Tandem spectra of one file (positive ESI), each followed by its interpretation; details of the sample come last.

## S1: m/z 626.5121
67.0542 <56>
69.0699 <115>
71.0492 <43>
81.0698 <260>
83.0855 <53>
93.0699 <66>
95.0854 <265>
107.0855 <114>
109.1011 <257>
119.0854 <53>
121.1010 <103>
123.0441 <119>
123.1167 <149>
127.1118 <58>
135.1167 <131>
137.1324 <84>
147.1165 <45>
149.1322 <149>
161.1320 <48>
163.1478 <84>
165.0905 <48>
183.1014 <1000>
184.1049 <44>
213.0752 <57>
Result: Tentative composition C38H69NNaO4+. Another ion of the same compound would help confirm this. tR 618 s.
Fragment ions: 67.0542 C5H7+; 69.0699 C5H9+; 71.0492 C4H7O+; 81.0698 C6H9+; 83.0855 C6H11+; 93.0699 C7H9+; 95.0854 C7H11+; 107.0855 C8H11+; 109.1011 C8H13+; 119.0854 C9H11+; 121.1010 C9H13+; 123.0441 C7H7O2+; 123.1167 C9H15+; 127.1118 C8H15O+; 135.1167 C10H15+; 137.1324 C10H17+; 147.1165 C11H15+; 149.1322 C11H17+; 161.1320 C12H17+; 163.1478 C12H19+; 165.0905 C10H13O2+; 183.1014 C10H15O3+

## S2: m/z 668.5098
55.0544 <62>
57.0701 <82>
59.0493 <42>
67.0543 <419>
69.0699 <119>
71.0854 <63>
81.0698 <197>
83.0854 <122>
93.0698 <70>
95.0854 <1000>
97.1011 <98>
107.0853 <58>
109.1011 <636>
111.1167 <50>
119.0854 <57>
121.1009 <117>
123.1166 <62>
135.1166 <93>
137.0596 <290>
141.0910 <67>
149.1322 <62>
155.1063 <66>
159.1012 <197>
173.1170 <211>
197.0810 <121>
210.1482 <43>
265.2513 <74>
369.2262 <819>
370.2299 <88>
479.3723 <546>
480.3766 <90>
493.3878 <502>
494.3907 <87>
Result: Tentative composition C38H70NO8+. tR 588 s.
Fragment ions: 55.0544 C4H7+; 57.0701 C4H9+; 59.0493 C3H7O+; 67.0543 C5H7+; 69.0699 C5H9+; 71.0854 C5H11+; 81.0698 C6H9+; 83.0854 C6H11+; 93.0698 C7H9+; 95.0854 C7H11+; 97.1011 C7H13+; 107.0853 C8H11+; 109.1011 C8H13+; 111.1167 C8H15+; 119.0854 C9H11+; 121.1009 C9H13+; 123.1166 C9H15+; 135.1166 C10H15+; 137.0596 C8H9O2+; 141.0910 C8H13O2+; 149.1322 C11H17+; 155.1063 C9H15O2+; 159.1012 C8H15O3+; 173.1170 C9H17O3+; 197.0810 C10H13O4+; 210.1482 C12H20NO2+; 265.2513 C18H33O+; 369.2262 C20H33O6+; 479.3723 C29H51O5+; 493.3878 C30H53O5+

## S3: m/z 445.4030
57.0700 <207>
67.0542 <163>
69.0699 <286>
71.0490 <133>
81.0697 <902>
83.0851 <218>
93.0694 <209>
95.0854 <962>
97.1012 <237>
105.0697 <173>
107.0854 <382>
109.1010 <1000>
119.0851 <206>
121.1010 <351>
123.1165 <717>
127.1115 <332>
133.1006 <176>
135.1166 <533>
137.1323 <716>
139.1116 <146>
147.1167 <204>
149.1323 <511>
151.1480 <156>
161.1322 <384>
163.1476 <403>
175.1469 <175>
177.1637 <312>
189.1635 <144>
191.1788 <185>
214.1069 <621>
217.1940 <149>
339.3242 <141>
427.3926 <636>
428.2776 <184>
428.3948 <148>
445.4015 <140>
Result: Ion C30H53O2+, likely [M+H]+ of C30H52O2; structure open. tR 578 s.
Fragment ions: 57.0700 C4H9+; 67.0542 C5H7+; 69.0699 C5H9+; 71.0490 C4H7O+; 81.0697 C6H9+; 83.0851 C6H11+; 93.0694 C7H9+; 95.0854 C7H11+; 97.1012 C7H13+; 105.0697 C8H9+; 107.0854 C8H11+; 109.1010 C8H13+; 119.0851 C9H11+; 121.1010 C9H13+; 123.1165 C9H15+; 127.1115 C8H15O+; 133.1006 C10H13+; 135.1166 C10H15+; 137.1323 C10H17+; 139.1116 C9H15O+; 147.1167 C11H15+; 149.1323 C11H17+; 151.1480 C11H19+; 161.1322 C12H17+; 163.1476 C12H19+; 175.1469 C13H19+; 177.1637 C13H21+; 189.1635 C14H21+; 191.1788 C14H23+; 217.1940 C16H25+; 339.3242 C22H43O2+; 427.3926 C30H51O+; 445.4015 C30H53O2+ precursor

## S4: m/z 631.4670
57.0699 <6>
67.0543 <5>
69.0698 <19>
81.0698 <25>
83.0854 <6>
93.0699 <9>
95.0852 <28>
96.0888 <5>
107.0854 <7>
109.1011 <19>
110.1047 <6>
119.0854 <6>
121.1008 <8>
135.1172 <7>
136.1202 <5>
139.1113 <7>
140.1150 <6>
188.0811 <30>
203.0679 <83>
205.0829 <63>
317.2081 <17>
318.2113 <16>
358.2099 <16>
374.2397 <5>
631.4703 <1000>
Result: Small ions: 139.1113 C9H15O+, 135.1172 C10H15+, 121.1008 C9H13+, 119.0854 C9H11+, 109.1011 C8H13+, 107.0854 C8H11+, 95.0852 C7H11+, 93.0699 C7H9+, 83.0854 C6H11+, 81.0698 C6H9+, 69.0698 C5H9+, 67.0543 C5H7+, 57.0699 C4H9+. tR 620 s.

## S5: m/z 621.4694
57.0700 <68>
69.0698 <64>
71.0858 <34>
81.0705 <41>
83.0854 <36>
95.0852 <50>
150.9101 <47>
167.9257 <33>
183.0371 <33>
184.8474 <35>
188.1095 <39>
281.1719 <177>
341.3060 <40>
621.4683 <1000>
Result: Small ions: 95.0852 C7H11+, 83.0854 C6H11+, 71.0858 C5H11+, 69.0698 C5H9+, 57.0700 C4H9+. tR 639 s.

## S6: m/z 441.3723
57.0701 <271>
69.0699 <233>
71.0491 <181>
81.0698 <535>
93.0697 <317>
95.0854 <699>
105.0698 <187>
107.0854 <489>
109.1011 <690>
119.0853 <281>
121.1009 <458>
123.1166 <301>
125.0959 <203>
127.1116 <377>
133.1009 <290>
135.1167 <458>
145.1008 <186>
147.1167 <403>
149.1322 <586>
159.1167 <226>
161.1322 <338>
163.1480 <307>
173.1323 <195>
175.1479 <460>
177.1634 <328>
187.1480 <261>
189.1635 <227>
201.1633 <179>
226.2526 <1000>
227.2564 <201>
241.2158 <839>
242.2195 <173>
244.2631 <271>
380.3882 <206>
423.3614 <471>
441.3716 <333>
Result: Ion formula C30H49O2+; adduct and structure open. tR 556 s.
Fragment ions: 57.0701 C4H9+; 69.0699 C5H9+; 71.0491 C4H7O+; 81.0698 C6H9+; 93.0697 C7H9+; 95.0854 C7H11+; 105.0698 C8H9+; 107.0854 C8H11+; 109.1011 C8H13+; 119.0853 C9H11+; 121.1009 C9H13+; 123.1166 C9H15+; 125.0959 C8H13O+; 127.1116 C8H15O+; 133.1009 C10H13+; 135.1167 C10H15+; 145.1008 C11H13+; 147.1167 C11H15+; 149.1322 C11H17+; 159.1167 C12H15+; 161.1322 C12H17+; 163.1480 C12H19+; 173.1323 C13H17+; 175.1479 C13H19+; 177.1634 C13H21+; 187.1480 C14H19+; 189.1635 C14H21+; 201.1633 C15H21+; 241.2158 C15H29O2+; 423.3614 C30H47O+; 441.3716 C30H49O2+ precursor

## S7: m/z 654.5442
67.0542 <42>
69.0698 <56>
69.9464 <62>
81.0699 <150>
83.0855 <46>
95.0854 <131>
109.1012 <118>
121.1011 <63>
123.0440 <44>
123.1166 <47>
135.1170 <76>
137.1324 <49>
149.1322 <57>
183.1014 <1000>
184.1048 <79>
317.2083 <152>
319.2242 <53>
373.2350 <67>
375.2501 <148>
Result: Small ions: 149.1322 C11H17+, 135.1170 C10H15+, 121.1011 C9H13+, 109.1012 C8H13+, 95.0854 C7H11+, 81.0699 C6H9+, 69.0698 C5H9+. tR 620 s.

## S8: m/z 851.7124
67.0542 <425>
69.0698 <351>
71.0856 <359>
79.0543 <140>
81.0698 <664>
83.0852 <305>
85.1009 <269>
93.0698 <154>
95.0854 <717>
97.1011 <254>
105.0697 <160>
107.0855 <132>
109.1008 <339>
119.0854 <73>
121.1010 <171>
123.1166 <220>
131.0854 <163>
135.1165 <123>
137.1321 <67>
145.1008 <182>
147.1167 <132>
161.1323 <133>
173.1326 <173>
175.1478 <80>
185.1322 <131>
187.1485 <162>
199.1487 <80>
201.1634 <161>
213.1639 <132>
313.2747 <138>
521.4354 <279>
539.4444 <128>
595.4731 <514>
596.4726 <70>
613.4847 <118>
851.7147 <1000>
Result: Tentative composition C55H95O6+. This scan alone may not settle the call. tR 652 s.
Fragment ions: 67.0542 C5H7+; 69.0698 C5H9+; 71.0856 C5H11+; 79.0543 C6H7+; 81.0698 C6H9+; 83.0852 C6H11+; 85.1009 C6H13+; 93.0698 C7H9+; 95.0854 C7H11+; 97.1011 C7H13+; 105.0697 C8H9+; 107.0855 C8H11+; 109.1008 C8H13+; 119.0854 C9H11+; 121.1010 C9H13+; 123.1166 C9H15+; 131.0854 C10H11+; 135.1165 C10H15+; 137.1321 C10H17+; 145.1008 C11H13+; 147.1167 C11H15+; 161.1323 C12H17+; 173.1326 C13H17+; 175.1478 C13H19+; 185.1322 C14H17+; 187.1485 C14H19+; 199.1487 C15H19+; 201.1634 C15H21+; 213.1639 C16H21+; 521.4354 C36H57O2+; 539.4444 C36H59O3+; 595.4731 C39H63O4+; 851.7147 C55H95O6+ precursor

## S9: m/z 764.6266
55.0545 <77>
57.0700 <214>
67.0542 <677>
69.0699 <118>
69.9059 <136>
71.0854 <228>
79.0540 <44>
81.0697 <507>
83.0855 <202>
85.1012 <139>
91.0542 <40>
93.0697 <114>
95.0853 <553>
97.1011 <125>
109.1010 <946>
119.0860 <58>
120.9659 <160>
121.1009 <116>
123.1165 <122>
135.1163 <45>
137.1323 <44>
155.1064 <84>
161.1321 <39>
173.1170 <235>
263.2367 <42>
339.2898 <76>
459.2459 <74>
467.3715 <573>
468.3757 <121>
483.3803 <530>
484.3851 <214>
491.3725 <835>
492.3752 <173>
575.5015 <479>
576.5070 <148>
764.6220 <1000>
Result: Small ions: 173.1170 C9H17O3+, 155.1064 C9H15O2+, 123.1165 C9H15+, 121.1009 C9H13+, 109.1010 C8H13+, 97.1011 C7H13+, 95.0853 C7H11+, 93.0697 C7H9+, 85.1012 C6H13+, 83.0855 C6H11+, 81.0697 C6H9+, 71.0854 C5H11+, 69.0699 C5H9+, 67.0542 C5H7+, 57.0700 C4H9+, 55.0545 C4H7+. tR 663 s.

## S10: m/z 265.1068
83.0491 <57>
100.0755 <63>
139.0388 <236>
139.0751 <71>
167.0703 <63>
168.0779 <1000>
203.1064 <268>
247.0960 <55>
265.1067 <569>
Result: [M+H]+ of C14H16O5; a weak lead is COc1cc(C(C)C2OC(=O)C=C2C)oc(=O)c1C or something close to it. tR 625 s.
Candidates for C14H16O5 [M+H]+, with the chance of each: COc1cc(C(C)C2OC(=O)C=C2C)oc(=O)c1C 39%; COc1cc(=O)oc(C(C)C2OC(=O)C=C2C)c1C (in silico) 3%; not listed 58%
Fragment ions: 83.0491 C5H7O+; 139.0388 C7H7O3+; 139.0751 C8H11O2+; 167.0703 C9H11O3+; 168.0779 C9H12O3+•; 203.1064 C13H15O2+; 247.0960 C14H15O4+; 265.1067 C14H17O5+ precursor

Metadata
Source: Alternaria
Acquired on: Q Exactive
Sample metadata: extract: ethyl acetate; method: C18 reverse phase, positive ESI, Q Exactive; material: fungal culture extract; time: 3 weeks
Study: Chemical and Genetic Fungal Diversity
Accession: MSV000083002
